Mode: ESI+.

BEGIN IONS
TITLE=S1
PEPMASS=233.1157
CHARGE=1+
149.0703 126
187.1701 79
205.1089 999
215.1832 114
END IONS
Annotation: Ion formula C14H17O3+; adduct and structure open. This scan alone may not settle the call. Some main peaks are unassigned, so the spectrum may be mixed. RT 290 s.

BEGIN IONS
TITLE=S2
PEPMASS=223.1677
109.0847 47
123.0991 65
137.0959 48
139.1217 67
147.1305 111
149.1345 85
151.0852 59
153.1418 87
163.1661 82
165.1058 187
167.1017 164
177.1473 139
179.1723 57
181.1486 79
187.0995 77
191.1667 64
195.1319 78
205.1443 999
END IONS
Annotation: Ion formula C14H23O2+; adduct and structure open. This scan alone may not settle the call. Some main peaks are unassigned, so the spectrum may be mixed. RT 471 s.

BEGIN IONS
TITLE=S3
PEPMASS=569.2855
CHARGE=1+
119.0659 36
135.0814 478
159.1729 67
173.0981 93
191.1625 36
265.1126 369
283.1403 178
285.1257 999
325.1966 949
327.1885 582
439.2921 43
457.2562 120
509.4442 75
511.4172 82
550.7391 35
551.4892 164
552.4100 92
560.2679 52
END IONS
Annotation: Best ion formula, uncertain: C36H41O6+. This scan alone may not settle the call. RT 523 s.

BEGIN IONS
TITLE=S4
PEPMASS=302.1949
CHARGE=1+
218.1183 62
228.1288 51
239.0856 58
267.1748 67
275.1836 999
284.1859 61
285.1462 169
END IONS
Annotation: Neutral losses: HCN to 275.1836. Tentative formulas, best first: C15H28NO5+ (31% of fragment height). If right, neutral C15H27NO5, [M+H]+. RT 314 s.

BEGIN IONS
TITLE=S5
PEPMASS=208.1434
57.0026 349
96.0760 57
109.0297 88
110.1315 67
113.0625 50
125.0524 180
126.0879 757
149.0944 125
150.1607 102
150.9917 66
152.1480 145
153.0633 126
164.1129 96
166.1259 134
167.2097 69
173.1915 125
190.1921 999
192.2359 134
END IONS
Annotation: Ion formula C11H18N3O+; adduct and structure open. This scan alone may not settle the call. RT 500 s.

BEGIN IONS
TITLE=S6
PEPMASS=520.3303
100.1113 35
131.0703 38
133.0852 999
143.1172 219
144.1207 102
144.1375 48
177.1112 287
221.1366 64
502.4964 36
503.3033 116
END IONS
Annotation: Neutral losses: NH3 to 503.3033. Likely undecaethylene glycol, OCCOCCOCCOCCOCCOCCOCCOCCOCCOCCOCCO (C22H46O12, [M+NH4]+). Likely class: Organooxygen compounds. RT 270 s.
Structure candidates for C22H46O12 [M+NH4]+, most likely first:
undecaethylene glycol, OCCOCCOCCOCCOCCOCCOCCOCCOCCOCCOCCO (0.83)
none of these (0.17)

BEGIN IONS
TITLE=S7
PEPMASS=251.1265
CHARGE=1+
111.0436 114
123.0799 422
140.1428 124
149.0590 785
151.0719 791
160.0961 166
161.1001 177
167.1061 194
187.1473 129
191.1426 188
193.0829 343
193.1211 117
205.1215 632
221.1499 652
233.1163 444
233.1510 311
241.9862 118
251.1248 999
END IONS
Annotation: Neutral losses: H2O to 233.1163, CH2O2 to 205.1215. Fragments with one fitting formula: 167.1061 C10H15O2+, 123.0799 C8H11O+, 111.0436 C6H7O2+. RT 297 s.

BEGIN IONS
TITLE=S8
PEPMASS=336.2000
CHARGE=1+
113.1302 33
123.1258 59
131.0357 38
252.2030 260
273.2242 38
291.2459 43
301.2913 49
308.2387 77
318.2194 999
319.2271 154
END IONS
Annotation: Best ion formula, uncertain: C15H30NO7+. Another ion of the same compound would help confirm this. Some main peaks are unassigned, so the spectrum may be mixed. RT 320 s.

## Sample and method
Source: Homo sapiens
Mass spectrometer: LTQ Orbitrap Velos
Study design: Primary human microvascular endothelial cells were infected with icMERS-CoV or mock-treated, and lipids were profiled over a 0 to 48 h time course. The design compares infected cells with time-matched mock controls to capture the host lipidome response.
Time: 12 h
Method: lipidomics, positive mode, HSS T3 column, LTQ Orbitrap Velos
Treatment: mock infection
Extract: MPLEx chloroform phase (lipids)
Material: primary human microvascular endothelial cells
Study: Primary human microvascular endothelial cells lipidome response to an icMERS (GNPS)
